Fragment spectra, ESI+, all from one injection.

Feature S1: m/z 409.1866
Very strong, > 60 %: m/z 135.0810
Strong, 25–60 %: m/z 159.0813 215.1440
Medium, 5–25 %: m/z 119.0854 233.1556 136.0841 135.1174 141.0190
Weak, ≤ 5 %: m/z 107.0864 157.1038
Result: C21H29O8+; most likely C21H28O8 as [M+H]+. No structure assigned. It comes off at 4.5 min.
Peaks:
  215.1440: C15H19O+ (loss of C6H10O7)
  159.0813: C11H11O+
  141.0190: C6H5O4+
  135.1174: C10H15+
  135.0810: C9H11O+
  119.0854: C9H11+
  107.0864: C8H11+

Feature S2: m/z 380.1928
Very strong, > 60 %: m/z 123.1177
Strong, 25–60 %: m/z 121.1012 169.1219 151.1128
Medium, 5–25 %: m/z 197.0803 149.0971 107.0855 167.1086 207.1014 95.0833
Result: C16H30NO9+; most likely C16H26O9 as [M+NH4]+. No structure assigned. It comes off at 3.2 min.
Peaks:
  207.1014: C12H15O3+ (loss of C4H15NO6)
  197.0803: C10H13O4+ (loss of C6H17NO5)
  169.1219: C10H17O2+
  151.1128: C10H15O+
  149.0971: C10H13O+
  123.1177: C9H15+
  121.1012: C9H13+
  107.0855: C8H11+

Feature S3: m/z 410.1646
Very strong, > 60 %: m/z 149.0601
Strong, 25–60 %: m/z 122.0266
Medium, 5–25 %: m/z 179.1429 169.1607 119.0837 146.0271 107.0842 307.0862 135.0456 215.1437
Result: Formula: undetermined. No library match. It comes off at 4.3 min.

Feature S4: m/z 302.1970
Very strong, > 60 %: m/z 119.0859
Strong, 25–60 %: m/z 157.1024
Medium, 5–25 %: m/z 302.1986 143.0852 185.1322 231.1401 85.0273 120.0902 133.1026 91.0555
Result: Tentative composition C15H28NO5+. It comes off at 3.3 min.
Peaks:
  302.1986: C15H28NO5+ (precursor)
  185.1322: C14H17+ (loss of CH11NO5)
  143.0852: C11H11+ (loss of C4H17NO5)
  119.0859: C9H11+ (loss of C6H17NO5)

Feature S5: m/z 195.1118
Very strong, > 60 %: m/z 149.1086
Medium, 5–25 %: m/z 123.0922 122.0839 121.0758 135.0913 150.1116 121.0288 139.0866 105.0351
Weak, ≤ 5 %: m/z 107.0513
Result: C10H15N2O2+; most likely C10H14N2O2 as [M+H]+. No structure assigned. It comes off at 2.7 min.

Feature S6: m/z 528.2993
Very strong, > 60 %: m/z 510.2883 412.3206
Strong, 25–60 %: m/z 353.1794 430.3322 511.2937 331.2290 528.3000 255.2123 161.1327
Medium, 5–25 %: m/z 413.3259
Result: C27H46NO7S+; most likely C27H45NO7S as [M+H]+. No structure assigned. Likely class: Steroids and steroid derivatives. A better scan would help confirm this. It comes off at 3.8 min.
Peaks:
  528.3000: C27H46NO7S+ (precursor)
  510.2883: C27H44NO6S+ (loss of H2O)
  430.3322: C27H44NO3+ (loss of H2O4S)
  353.1794: C19H29O4S+ (loss of C8H17NO3)
  331.2290: C18H35O3S+ (loss of C9H11NO4)
  255.2123: C19H27+
  161.1327: C12H17+

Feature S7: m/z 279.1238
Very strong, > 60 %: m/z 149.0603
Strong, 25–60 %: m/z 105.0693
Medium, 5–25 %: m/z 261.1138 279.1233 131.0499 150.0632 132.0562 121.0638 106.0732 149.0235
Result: C15H19O5+; most likely C15H18O5 as [M+H]+. No structure assigned. It comes off at 4.1 min.
Peaks:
  279.1233: C15H19O5+ (precursor)
  261.1138: C15H17O4+ (loss of H2O)
  149.0603: C9H9O2+ (loss of C6H10O3)
  149.0235: C8H5O3+ (loss of C7H14O2)
  132.0562: C9H8O+•
  131.0499: C9H7O+ (loss of C6H12O4)
  105.0693: C8H9+ (loss of C7H10O5)
Ranked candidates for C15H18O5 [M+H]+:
  15% CC(CC(=O)CC(C)c1ccc(C(=O)O)cc1)C(=O)O (in silico)
  85% other

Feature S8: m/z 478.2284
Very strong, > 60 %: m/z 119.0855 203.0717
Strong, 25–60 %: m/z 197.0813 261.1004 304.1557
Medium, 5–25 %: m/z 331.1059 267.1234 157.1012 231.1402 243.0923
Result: By mass alone: 157.1012 C12H13+, 119.0855 C9H11+. Formula: undetermined. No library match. It comes off at 3.2 min.

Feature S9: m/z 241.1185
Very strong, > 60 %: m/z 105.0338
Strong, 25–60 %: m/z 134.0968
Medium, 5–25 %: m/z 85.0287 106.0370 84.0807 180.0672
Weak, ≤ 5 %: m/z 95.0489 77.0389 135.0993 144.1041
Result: Tentative composition C11H17N2O4+. It comes off at 1.3 min.
Peaks:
  134.0968: C9H12N+ (loss of C2H5NO4)
  105.0338: C7H5O+ (loss of C4H12N2O3)
  95.0489: C6H7O+ (loss of C5H10N2O3)
  85.0287: C4H5O2+ (loss of C7H12N2O2)
  84.0807: C5H10N+ (loss of C6H7NO4)

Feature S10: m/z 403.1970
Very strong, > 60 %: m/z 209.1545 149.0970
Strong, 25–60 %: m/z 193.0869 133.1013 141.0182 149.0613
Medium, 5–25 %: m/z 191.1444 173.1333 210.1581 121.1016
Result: C19H31O9+; most likely C19H30O9 as [M+H]+. No structure assigned. It comes off at 3.1 min.
Peaks:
  209.1545: C13H21O2+ (loss of C6H10O7)
  193.0869: C11H13O3+
  173.1333: C13H17+
  149.0970: C10H13O+
  141.0182: C6H5O4+
  133.1013: C10H13+
  121.1016: C9H13+

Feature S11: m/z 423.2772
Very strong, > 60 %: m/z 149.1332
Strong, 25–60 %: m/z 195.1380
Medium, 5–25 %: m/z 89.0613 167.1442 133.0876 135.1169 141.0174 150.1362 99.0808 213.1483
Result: By mass alone: 149.1332 C11H17+, 135.1169 C10H15+, 99.0808 C6H11O+. Formula: undetermined. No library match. It comes off at 3.7 min.

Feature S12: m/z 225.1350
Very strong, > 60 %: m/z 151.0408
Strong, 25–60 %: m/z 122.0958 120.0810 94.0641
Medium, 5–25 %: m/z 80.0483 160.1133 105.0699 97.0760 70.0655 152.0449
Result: Tentative composition C10H17N4O2+. This spectrum alone may not be enough to confirm it. It comes off at 0.7 min.

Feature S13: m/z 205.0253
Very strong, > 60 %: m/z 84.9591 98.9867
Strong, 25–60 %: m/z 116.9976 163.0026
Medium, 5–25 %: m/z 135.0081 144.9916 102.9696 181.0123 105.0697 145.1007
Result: Formula: undetermined. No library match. It comes off at 5.0 min.

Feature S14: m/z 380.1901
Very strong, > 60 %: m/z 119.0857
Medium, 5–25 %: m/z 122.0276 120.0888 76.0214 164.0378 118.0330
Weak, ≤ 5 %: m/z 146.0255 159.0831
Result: C20H30NO4S+; most likely C20H29NO4S as [M+H]+. No structure assigned. It comes off at 5.3 min.
Peaks:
  164.0378: C5H10NO3S+
  122.0276: C3H8NO2S+
  119.0857: C9H11+
  118.0330: C4H8NOS+
  76.0214: C2H6NS+

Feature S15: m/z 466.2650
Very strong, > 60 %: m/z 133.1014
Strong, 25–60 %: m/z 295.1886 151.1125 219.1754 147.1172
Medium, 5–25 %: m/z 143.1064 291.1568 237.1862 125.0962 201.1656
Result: C21H40NO10+; most likely C21H36O10 as [M+NH4]+. No structure assigned. It comes off at 3.5 min.
Peaks:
  237.1862: C15H25O2+
  219.1754: C15H23O+
  151.1125: C10H15O+
  147.1172: C11H15+
  143.1064: C8H15O2+
  133.1014: C10H13+
  125.0962: C8H13O+

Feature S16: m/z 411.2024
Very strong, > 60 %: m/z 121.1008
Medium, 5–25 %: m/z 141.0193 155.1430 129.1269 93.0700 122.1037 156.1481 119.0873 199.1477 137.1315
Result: Tentative composition C21H31O8+. This ion alone may not settle the call. It comes off at 4.7 min.
Peaks:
  199.1477: C15H19+
  155.1430: C10H19O+
  141.0193: C6H5O4+
  129.1269: C8H17O+
  121.1008: C9H13+
  93.0700: C7H9+

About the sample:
Sample origin: Homo sapiens
Acquired on: impact
This injection: material: Urine; clinical group: type 1 diabetes; method: C18 RP-UHPLC, positive mode, Bruker Maxis Impact
Data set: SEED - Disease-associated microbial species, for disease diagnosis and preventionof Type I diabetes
